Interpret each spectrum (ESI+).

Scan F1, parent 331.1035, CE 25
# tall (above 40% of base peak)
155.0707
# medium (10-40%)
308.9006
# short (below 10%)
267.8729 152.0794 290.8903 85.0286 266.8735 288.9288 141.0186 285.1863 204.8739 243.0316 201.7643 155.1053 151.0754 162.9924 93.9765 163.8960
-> Precursor loses C6H8O6 to 155.0707. Low-mass fragments fit 155.0707 C8H11O3+. Candidate ion formulas, none certain: C14H19O9+, score 0.10.

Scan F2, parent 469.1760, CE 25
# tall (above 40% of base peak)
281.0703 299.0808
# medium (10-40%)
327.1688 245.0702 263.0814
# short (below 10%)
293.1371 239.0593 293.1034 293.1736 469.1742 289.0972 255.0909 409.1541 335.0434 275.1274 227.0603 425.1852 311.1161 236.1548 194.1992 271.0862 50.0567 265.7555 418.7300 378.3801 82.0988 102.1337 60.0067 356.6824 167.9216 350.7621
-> Candidate ion formulas, none certain: C20H29N4O7S+, score 0.08.

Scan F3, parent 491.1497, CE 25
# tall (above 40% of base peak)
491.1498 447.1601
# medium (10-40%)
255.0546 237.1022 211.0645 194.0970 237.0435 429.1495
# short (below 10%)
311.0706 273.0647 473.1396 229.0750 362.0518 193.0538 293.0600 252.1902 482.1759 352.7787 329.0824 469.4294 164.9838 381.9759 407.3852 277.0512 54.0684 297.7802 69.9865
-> Precursor loses H2O to 473.1396, CO2 to 447.1601.

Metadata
Study organism: Homo sapiens
Data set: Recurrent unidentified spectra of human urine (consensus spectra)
